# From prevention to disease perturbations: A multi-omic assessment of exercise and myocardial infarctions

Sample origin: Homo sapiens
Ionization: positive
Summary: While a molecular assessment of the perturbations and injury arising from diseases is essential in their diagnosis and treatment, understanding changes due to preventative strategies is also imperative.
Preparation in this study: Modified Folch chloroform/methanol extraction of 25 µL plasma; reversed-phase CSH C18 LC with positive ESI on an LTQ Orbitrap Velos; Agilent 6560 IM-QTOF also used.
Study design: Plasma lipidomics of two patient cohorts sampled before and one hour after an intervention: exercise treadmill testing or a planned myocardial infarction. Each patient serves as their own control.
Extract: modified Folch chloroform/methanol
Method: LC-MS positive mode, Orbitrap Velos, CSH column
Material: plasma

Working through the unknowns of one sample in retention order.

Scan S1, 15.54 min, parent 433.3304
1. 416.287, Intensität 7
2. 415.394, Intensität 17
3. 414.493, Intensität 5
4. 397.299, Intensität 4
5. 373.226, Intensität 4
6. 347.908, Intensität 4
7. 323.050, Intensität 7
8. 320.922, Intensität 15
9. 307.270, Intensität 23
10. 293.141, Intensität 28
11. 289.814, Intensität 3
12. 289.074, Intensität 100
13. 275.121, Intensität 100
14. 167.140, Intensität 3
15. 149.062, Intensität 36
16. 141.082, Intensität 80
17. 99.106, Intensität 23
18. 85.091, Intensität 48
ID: Ion formula probably C27H45O4+. This scan alone may not settle the call. Much of the strong signal is not assigned to this ion.

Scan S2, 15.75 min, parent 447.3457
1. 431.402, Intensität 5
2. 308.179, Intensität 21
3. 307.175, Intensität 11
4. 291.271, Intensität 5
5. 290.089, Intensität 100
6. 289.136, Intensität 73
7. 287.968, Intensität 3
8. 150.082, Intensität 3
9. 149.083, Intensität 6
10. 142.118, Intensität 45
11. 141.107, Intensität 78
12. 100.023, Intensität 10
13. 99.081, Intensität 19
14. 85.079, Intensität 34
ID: Ion formula probably C28H47O4+. This scan alone may not settle the call. Much of the strong signal is not assigned to this ion.

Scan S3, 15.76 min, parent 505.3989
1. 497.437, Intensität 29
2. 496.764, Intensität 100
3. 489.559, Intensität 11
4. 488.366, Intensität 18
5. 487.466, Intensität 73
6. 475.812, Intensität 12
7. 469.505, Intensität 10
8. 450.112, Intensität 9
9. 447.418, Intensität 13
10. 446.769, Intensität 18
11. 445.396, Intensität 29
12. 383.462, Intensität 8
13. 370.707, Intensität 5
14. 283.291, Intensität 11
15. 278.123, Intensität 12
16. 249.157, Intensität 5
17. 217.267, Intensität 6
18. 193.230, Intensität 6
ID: Reads as siloxane background ion. This scan alone may not settle the call. Confidence 0.93.

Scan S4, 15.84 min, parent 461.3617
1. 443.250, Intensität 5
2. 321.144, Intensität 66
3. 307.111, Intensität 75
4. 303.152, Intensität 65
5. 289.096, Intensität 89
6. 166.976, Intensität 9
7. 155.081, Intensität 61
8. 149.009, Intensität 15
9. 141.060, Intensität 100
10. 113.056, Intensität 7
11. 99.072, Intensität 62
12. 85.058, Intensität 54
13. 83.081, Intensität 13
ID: Ion formula C29H49O4+; adduct and structure open. This scan alone may not settle the call. Much of the strong signal is not assigned to this ion.

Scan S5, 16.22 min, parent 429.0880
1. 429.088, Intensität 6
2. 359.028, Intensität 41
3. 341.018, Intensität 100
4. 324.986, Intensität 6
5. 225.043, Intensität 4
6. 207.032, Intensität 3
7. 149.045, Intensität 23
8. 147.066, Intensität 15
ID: Reads as siloxane background ion. Confidence 0.95.

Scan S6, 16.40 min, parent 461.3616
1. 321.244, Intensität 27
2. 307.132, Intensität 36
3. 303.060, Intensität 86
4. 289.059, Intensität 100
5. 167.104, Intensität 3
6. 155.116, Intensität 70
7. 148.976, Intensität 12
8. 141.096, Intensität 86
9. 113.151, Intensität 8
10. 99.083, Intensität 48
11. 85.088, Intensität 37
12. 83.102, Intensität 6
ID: Ion formula C29H49O4+; adduct and structure open. This scan alone may not settle the call. Much of the strong signal is not assigned to this ion.

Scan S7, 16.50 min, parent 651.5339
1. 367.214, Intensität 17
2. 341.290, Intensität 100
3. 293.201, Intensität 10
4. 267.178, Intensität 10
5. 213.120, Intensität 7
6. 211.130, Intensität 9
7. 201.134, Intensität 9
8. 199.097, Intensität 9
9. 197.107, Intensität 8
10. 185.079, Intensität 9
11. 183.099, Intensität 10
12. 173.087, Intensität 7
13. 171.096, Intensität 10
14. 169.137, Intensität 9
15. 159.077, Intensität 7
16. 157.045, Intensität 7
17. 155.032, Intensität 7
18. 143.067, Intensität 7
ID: Ion formula C43H71O4+; adduct and structure open. This scan alone may not settle the call. Much of the strong signal is not assigned to this ion.

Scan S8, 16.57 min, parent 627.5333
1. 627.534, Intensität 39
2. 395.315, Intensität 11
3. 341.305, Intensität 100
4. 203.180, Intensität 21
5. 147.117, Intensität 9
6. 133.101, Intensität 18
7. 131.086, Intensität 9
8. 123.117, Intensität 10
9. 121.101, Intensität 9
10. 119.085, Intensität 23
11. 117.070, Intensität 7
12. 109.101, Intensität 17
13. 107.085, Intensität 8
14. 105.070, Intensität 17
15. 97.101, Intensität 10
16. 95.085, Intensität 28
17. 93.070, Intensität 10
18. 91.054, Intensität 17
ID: Ion formula probably C41H71O4+.
Annotated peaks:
- 91.054 = C7H7+
- 93.070 = C7H9+
- 95.085 = C7H11+
- 97.101 = C7H13+
- 105.070 = C8H9+
- 107.085 = C8H11+
- 109.101 = C8H13+
- 117.070 = C9H9+
- 119.085 = C9H11+
- 121.101 = C9H13+
- 123.117 = C9H15+
- 131.086 = C10H11+
- 133.101 = C10H13+
- 147.117 = C11H15+
- 203.180 = C15H23+
- 341.305 = C21H41O3+
- 395.315 = C24H43O4+
- 627.534 = C41H71O4+ (precursor)

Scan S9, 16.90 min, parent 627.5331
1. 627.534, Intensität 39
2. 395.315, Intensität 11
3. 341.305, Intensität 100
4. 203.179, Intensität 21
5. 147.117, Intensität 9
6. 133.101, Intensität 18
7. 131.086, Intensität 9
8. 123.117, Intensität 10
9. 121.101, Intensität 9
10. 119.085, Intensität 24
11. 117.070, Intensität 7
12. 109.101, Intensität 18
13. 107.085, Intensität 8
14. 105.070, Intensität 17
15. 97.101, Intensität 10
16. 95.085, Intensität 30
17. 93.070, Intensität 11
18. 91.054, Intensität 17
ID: Ion formula probably C41H71O4+.
Annotated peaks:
- 91.054 = C7H7+
- 93.070 = C7H9+
- 95.085 = C7H11+
- 97.101 = C7H13+
- 105.070 = C8H9+
- 107.085 = C8H11+
- 109.101 = C8H13+
- 117.070 = C9H9+
- 119.085 = C9H11+
- 121.101 = C9H13+
- 123.117 = C9H15+
- 131.086 = C10H11+
- 133.101 = C10H13+
- 147.117 = C11H15+
- 203.179 = C15H23+
- 341.305 = C21H41O3+
- 395.315 = C24H43O4+
- 627.534 = C41H71O4+ (precursor)

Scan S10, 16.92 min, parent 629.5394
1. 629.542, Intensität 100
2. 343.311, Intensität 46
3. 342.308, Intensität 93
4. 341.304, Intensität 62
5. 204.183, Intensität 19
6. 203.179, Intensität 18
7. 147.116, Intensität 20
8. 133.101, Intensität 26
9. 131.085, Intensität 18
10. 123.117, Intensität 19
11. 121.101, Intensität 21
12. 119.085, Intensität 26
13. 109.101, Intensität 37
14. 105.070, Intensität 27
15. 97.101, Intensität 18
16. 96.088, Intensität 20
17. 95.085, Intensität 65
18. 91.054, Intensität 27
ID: Ion formula probably C41H71O4+. Likely class: Glycerolipids. What was isolated is the M+2 isotope of that ion. Confidence 0.85.

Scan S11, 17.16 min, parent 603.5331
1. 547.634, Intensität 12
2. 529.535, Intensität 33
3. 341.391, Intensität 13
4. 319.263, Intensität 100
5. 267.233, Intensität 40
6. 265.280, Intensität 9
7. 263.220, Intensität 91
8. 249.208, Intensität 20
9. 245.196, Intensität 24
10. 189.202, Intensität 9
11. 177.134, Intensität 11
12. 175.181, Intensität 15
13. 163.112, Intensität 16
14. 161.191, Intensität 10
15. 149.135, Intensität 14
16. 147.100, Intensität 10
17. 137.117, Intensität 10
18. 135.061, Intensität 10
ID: Ion formula C39H71O4+; adduct and structure open.

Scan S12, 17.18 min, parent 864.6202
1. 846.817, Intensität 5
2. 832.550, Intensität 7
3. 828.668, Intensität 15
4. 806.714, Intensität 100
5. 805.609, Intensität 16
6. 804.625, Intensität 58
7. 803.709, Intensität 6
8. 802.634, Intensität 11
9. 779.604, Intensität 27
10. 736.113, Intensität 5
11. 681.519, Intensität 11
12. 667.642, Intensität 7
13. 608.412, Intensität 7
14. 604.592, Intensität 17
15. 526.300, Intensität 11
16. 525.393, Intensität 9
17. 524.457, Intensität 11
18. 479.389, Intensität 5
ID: Ion formula probably C46H90NO11S+. This scan alone may not settle the call.

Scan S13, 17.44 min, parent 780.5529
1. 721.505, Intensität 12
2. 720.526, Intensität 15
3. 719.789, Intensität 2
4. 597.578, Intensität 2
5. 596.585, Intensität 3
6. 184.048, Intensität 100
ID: Ion formula probably C44H79NO8P+. This scan alone may not settle the call.

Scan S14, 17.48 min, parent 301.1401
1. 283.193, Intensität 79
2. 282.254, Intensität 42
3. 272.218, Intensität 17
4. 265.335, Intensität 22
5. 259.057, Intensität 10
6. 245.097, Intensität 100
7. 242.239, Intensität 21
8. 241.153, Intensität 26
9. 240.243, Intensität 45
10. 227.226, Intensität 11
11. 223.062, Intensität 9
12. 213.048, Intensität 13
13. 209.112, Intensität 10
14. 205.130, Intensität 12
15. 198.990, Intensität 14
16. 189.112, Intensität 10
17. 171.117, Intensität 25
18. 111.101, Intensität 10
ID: Fragments with one fitting formula: 171.117 C13H15+. No formula scored well. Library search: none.

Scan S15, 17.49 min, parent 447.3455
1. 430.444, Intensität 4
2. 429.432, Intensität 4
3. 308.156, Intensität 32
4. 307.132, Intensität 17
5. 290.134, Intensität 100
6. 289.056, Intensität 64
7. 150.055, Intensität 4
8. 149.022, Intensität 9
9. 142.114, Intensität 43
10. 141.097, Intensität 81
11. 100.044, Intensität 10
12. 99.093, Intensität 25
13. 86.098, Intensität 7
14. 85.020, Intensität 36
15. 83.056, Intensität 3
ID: Ion formula probably C28H47O4+. This scan alone may not settle the call. Much of the strong signal is not assigned to this ion.

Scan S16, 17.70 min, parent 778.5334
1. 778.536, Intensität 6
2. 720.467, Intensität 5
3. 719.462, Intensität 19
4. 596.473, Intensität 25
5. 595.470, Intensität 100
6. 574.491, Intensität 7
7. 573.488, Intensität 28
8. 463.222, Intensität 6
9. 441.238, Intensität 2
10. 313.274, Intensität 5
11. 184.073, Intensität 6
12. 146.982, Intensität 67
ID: Ion formula probably C42H78NNaO8P+. Likely class: Glycerophospholipids. Confidence 0.51.
Annotated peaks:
- 146.982 = C2H5NaO4P+
- 313.274 = C19H37O3+
- 463.222 = C23H37NaO6P+
- 573.488 = C37H65O4+
- 719.462 = C39H69NaO8P+ (C3H9N lost)
- 778.536 = C42H78NNaO8P+ (precursor)

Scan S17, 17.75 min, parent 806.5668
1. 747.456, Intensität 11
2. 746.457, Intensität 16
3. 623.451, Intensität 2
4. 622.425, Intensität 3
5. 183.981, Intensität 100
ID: Ion formula probably C46H81NO8P+. This scan alone may not settle the call.

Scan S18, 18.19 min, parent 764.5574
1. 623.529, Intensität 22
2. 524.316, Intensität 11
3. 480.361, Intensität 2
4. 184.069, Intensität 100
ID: Ion formula probably C44H79NO7P+. Much of the strong signal is not assigned to this ion.

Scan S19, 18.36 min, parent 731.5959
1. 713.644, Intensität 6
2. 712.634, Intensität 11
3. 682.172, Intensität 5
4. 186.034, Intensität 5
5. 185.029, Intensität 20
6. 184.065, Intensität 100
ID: Tentatively the lipid SM 36:2;O2 (C41H81N2O6P, [M+H]+). What was isolated is the M+2 isotope of that ion. Confidence 0.50.

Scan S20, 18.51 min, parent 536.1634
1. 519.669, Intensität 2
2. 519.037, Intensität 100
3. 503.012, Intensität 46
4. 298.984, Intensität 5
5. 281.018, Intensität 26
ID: Reads as siloxane background ion. This scan alone may not settle the call. Confidence 0.93.

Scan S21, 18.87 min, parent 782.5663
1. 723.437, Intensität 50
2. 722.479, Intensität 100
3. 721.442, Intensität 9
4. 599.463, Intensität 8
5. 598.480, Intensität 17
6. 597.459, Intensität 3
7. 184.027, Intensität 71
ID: Ion formula C44H81NO8P+; adduct and structure open. This scan alone may not settle the call. Much of the strong signal is not assigned to this ion.

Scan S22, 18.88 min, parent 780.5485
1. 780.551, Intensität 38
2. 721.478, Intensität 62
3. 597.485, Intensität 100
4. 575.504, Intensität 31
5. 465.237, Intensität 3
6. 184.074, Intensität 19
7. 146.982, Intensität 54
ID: C42H80NNaO8P+; most likely C42H80NO8P as [M+Na]+. No structure assigned. Likely class: Glycerophospholipids. Confidence 0.83.
Annotated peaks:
- 146.982 = C2H5NaO4P+
- 575.504 = C37H67O4+
- 721.478 = C39H71NaO8P+ (C3H9N lost)
- 780.551 = C42H80NNaO8P+ (precursor)

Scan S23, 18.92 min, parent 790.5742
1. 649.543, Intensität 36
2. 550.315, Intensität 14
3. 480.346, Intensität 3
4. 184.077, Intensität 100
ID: Ion formula probably C46H81NO7P+. This scan alone may not settle the call.

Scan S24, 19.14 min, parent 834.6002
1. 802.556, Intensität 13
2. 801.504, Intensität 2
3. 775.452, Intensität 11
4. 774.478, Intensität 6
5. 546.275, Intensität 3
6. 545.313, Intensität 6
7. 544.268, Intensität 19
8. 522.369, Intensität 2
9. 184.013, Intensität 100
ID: Ion formula probably C48H85NO8P+. Confidence 0.70.

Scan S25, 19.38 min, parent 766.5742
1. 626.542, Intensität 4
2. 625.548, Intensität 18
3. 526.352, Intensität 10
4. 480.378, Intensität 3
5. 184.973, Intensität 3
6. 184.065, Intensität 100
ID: Ion formula probably C44H81NO7P+. Likely class: Glycerophospholipids. This scan alone may not settle the call. Confidence 0.77.
